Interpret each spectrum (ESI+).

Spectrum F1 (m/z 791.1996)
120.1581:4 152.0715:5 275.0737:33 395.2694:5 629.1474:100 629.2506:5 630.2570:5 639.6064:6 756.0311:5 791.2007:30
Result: Ion formula probably C34H40NaO20+. Retention 4.0 min.
Annotated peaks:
m/z 791.2007 precursor
m/z 629.1474 C28H30NaO15+
m/z 275.0737 C9H16NaO8+

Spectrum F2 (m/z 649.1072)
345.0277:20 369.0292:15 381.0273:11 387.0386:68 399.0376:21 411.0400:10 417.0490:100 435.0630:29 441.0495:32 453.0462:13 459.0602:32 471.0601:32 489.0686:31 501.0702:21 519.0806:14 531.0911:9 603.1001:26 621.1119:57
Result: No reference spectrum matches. Formula: undetermined. Precursor loses CO to 621.1119, CH2O2 to 603.1001. Retention 4.0 min.

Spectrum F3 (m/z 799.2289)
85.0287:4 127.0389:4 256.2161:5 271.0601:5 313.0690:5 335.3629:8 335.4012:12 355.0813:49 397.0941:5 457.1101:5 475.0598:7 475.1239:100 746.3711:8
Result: C35H43O21+; most likely C35H42O21 as [M+H]+. No structure assigned. Retention 3.8 min.
Annotated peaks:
m/z 475.1239 C23H23O11+
m/z 397.0941 C21H17O8+
m/z 355.0813 C19H15O7+
m/z 271.0601 C15H11O5+
m/z 127.0389 C6H7O3+
m/z 85.0287 C4H5O2+

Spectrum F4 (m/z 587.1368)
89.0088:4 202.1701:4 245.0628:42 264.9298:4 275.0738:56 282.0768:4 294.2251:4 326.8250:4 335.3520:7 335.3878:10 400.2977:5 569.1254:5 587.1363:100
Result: C26H28NaO14+; most likely C26H28O14 as [M+Na]+. No structure assigned. A better scan would help confirm this. Retention 3.9 min.
Chance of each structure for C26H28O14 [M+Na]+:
O=c1cc(-c2ccc(O)cc2)oc2c(C3OC(CO)C(O)C(O)C3OC3OC(CO)C(O)C3O)c(O)cc(O)c12 (30%)
O=c1cc(-c2ccc(O)cc2)oc2c(C3OC(CO)C(OC4OCC(O)C(O)C4O)C(O)C3O)c(O)cc(O)c12 (6%)
O=c1cc(-c2ccc(O)cc2)oc2c(C3OC(CO)C(O)C(O)C3OC3OCC(O)C(O)C3O)c(O)cc(O)c12 (6%)
not listed (58%)
Annotated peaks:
m/z 587.1363 precursor
m/z 569.1254 C26H26NaO13+
m/z 275.0738 C9H16NaO8+
m/z 245.0628 C8H14NaO7+

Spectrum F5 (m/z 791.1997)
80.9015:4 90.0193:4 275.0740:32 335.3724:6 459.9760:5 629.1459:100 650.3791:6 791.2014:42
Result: Ion formula probably C34H40NaO20+. Retention 4.0 min.
Annotated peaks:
m/z 791.2014 precursor
m/z 629.1459 C28H30NaO15+
m/z 275.0740 C9H16NaO8+

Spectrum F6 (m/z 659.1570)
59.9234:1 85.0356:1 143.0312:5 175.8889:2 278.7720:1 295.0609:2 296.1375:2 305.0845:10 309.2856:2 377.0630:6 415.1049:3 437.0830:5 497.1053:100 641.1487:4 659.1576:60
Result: C29H32NaO16+; most likely C29H32O16 as [M+Na]+. No structure assigned. Retention 4.2 min.
Annotated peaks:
m/z 659.1576 precursor
m/z 497.1053 C23H22NaO11+
m/z 437.0830 C21H18NaO9+
m/z 377.0630 C19H14NaO7+
m/z 305.0845 C10H18NaO9+
m/z 143.0312 C4H8NaO4+

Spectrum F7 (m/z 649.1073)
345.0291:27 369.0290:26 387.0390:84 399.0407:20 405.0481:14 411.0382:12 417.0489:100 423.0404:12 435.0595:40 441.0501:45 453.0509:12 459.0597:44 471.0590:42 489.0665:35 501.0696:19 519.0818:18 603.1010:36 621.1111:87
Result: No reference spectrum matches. Candidate ion formulas, none certain: C25H29O18S+ 0.08. Precursor loses CO to 621.1111, CH2O2 to 603.1010. Retention 4.1 min.

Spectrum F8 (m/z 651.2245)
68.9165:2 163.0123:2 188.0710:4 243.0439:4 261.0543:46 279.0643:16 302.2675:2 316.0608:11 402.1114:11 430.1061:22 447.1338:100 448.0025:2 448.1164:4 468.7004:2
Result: Ion formula probably C31H39O15+. A better scan would help confirm this. Retention 3.3 min.
Annotated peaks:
m/z 447.1338 C15H27O15+
m/z 279.0643 C17H11O4+
m/z 261.0543 C17H9O3+

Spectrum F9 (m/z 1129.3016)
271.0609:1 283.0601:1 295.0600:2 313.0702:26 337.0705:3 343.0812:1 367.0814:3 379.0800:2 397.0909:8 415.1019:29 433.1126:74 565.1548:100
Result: The ion is C52H57O28+. Retention 4.1 min.
Annotated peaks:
m/z 433.1126 C21H21O10+
m/z 415.1019 C21H19O9+
m/z 397.0909 C21H17O8+
m/z 313.0702 C17H13O6+

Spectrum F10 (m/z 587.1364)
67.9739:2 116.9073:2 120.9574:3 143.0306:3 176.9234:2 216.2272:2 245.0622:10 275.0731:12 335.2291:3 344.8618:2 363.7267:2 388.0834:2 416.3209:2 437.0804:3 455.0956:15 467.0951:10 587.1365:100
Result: C26H28NaO14+; most likely C26H28O14 as [M+Na]+. No structure assigned. Retention 4.0 min.
Chance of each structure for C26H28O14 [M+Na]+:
O=c1cc(-c2ccc(O)cc2)oc2c(C3OC(CO)C(O)C(O)C3OC3OC(CO)C(O)C3O)c(O)cc(O)c12 (30%)
O=c1cc(-c2ccc(O)cc2)oc2c(C3OC(CO)C(OC4OCC(O)C(O)C4O)C(O)C3O)c(O)cc(O)c12 (7%)
O=c1cc(-c2ccc(O)cc2)oc2c(C3OC(CO)C(O)C(O)C3OC3OCC(O)C(O)C3O)c(O)cc(O)c12 (6%)
not listed (57%)
Annotated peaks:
m/z 587.1365 precursor
m/z 467.0951 C22H20NaO10+
m/z 455.0956 C21H20NaO10+
m/z 275.0731 C9H16NaO8+
m/z 245.0622 C8H14NaO7+
m/z 143.0306 C4H8NaO4+

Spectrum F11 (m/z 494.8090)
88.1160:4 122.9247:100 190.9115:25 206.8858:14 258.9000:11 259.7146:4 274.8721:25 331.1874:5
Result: Likely inorganic or metal-containing ion. Retention 1.8 min.

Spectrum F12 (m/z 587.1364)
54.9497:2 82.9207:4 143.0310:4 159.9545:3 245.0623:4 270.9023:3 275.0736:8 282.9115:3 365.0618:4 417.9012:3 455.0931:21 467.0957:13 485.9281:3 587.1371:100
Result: C26H28NaO14+; most likely C26H28O14 as [M+Na]+. No structure assigned. Retention 4.1 min.
Chance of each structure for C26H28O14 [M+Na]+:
O=c1cc(-c2ccc(O)cc2)oc2c(C3OC(CO)C(O)C(O)C3OC3OC(CO)C(O)C3O)c(O)cc(O)c12 (35%)
O=c1cc(-c2ccc(O)cc2)oc2c(C3OC(CO)C(OC4OCC(O)C(O)C4O)C(O)C3O)c(O)cc(O)c12 (4%)
not listed (61%)
Annotated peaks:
m/z 587.1371 precursor
m/z 455.0931 C21H20NaO10+
m/z 365.0618 C18H14NaO7+
m/z 275.0736 C9H16NaO8+
m/z 245.0623 C8H14NaO7+
m/z 143.0310 C4H8NaO4+

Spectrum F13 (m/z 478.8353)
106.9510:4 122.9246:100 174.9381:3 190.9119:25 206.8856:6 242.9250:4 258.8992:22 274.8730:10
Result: Likely inorganic or metal-containing ion. Retention 1.8 min.

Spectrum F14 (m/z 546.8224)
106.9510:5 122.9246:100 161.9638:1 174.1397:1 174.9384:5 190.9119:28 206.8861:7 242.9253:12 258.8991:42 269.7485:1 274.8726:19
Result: Likely inorganic or metal-containing ion. Retention 1.8 min.

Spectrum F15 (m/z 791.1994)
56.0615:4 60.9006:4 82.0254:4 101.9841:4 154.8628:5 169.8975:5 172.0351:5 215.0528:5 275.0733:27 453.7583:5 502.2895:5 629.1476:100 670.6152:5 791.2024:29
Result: C34H40NaO20+; most likely C34H40O20 as [M+Na]+. No structure assigned. Class: Flavonoids. Retention 4.0 min.
Annotated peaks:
m/z 791.2024 precursor
m/z 629.1476 C28H30NaO15+
m/z 275.0733 C9H16NaO8+
m/z 215.0528 C7H12NaO6+

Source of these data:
Source: Beta vulgaris
MS platform: Orbitrap Fusion
Sample: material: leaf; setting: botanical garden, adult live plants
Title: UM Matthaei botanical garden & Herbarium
Tags: Plant peptides
